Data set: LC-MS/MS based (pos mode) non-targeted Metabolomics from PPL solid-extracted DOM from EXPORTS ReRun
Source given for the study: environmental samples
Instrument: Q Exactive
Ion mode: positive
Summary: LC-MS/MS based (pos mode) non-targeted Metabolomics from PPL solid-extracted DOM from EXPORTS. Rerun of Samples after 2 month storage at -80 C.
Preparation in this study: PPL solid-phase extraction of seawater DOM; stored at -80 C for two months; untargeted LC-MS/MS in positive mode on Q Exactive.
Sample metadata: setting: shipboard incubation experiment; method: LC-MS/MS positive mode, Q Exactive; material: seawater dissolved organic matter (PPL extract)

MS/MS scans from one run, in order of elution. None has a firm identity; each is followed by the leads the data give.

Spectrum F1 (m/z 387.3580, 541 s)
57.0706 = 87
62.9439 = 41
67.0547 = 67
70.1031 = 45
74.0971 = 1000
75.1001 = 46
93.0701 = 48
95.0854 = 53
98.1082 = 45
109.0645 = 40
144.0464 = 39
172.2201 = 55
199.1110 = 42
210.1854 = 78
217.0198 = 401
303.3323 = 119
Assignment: Fragments with one fitting formula: 95.0854 C7H11+, 74.0971 C4H12N+, 67.0547 C5H7+.

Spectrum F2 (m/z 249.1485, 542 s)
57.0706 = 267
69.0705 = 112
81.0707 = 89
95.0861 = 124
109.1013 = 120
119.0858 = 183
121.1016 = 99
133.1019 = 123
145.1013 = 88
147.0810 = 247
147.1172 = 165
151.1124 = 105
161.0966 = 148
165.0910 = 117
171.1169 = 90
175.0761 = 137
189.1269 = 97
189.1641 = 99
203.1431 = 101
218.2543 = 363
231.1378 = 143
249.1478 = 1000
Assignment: The ion is C15H21O3+.
Assigned peaks: 57.0706 C4H9+; 69.0705 C5H9+; 81.0707 C6H9+; 95.0861 C7H11+; 109.1013 C8H13+; 119.0858 C9H11+; 121.1016 C9H13+; 133.1019 C10H13+; 145.1013 C11H13+; 147.0810 C10H11O+; 147.1172 C11H15+; 151.1124 C10H15O+ (C5H6O2 lost); 161.0966 C11H13O+ (C4H8O2 lost); 165.0910 C10H13O2+ (C5H8O lost); 171.1169 C13H15+ (C2H6O3 lost); 175.0761 C11H11O2+ (C4H10O lost); 203.1431 C14H19O+ (CH2O2 lost); 231.1378 C15H19O2+ (H2O lost); 249.1478 precursor

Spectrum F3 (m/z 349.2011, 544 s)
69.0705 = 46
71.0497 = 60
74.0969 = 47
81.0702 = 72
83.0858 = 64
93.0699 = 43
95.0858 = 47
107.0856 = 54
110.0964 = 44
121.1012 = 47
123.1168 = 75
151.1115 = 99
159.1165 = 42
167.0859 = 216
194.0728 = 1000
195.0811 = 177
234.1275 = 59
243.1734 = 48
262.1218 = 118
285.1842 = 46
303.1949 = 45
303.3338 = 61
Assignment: Tentative composition C20H29O5+. Some main peaks are unassigned, so the spectrum may be mixed.

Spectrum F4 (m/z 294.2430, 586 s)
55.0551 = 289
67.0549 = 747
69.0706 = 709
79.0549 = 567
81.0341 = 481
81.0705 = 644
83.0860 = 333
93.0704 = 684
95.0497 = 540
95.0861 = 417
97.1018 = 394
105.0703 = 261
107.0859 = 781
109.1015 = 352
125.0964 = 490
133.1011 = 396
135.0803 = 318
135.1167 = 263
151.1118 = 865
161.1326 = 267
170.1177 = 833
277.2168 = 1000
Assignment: A weak lead: FA 18:3;O amide, C18H31NO2, [M+H]+.
Assigned peaks: 55.0551 C4H7+; 67.0549 C5H7+; 69.0706 C5H9+; 79.0549 C6H7+; 81.0341 C5H5O+; 81.0705 C6H9+; 83.0860 C6H11+; 93.0704 C7H9+; 95.0497 C6H7O+; 95.0861 C7H11+; 97.1018 C7H13+; 105.0703 C8H9+; 107.0859 C8H11+; 109.1015 C8H13+; 125.0964 C8H13O+; 133.1011 C10H13+; 135.0803 C9H11O+; 135.1167 C10H15+; 151.1118 C10H15O+; 161.1326 C12H17+; 170.1177 C9H16NO2+; 277.2168 C18H29O2+ (NH3 lost)

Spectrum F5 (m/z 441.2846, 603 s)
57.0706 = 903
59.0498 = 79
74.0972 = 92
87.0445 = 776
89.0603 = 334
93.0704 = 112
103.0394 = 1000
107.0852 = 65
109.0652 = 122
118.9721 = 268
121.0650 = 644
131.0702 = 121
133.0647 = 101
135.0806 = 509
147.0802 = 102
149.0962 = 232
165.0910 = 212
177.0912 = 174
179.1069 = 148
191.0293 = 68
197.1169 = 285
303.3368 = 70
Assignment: Tentatively CCCCCCCCc1ccc(OCCOCCOCCOCCOCC(=O)O)cc1 or a related isomer (C24H40O7, [M+H]+).
Assigned peaks: 57.0706 C4H9+; 59.0498 C3H7O+; 87.0445 C4H7O2+; 93.0704 C7H9+; 103.0394 C4H7O3+; 107.0852 C8H11+; 109.0652 C7H9O+; 121.0650 C8H9O+; 131.0702 C6H11O3+; 133.0647 C9H9O+; 135.0806 C9H11O+; 147.0802 C10H11O+; 149.0962 C10H13O+; 165.0910 C10H13O2+; 177.0912 C11H13O2+; 179.1069 C11H15O2+; 197.1169 C11H17O3+
Ranked candidates for C24H40O7 [M+H]+: CCCCCCCCc1ccc(OCCOCCOCCOCCOCC(=O)O)cc1: 0.29; CCCCCC(C)(C)c1ccc(OCCOCCOCCOCCOCC(=O)O)cc1: 0.04; CC(C)(C)CC(C)(C)c1ccc(OCCOCCOCCOCCOCC(=O)O)cc1 (in silico): 0.03; something else: 0.64

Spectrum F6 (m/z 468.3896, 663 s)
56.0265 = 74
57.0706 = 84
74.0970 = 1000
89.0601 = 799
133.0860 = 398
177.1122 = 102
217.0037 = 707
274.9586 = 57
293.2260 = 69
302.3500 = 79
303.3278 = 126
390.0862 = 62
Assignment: Tentative composition C24H54NO7+. This spectrum alone may not be enough to confirm it.
Assigned peaks: 57.0706 C4H9+

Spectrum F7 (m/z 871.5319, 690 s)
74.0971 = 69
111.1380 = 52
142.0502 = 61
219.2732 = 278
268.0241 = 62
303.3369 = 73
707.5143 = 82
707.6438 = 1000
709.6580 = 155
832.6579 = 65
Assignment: Fragments with one fitting formula: 142.0502 C6H8NO3+, 74.0971 C4H12N+.

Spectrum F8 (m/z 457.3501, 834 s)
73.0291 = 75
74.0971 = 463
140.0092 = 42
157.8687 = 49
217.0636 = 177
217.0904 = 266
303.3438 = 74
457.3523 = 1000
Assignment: Fragments with one fitting formula: 74.0971 C4H12N+, 73.0291 C3H5O2+.
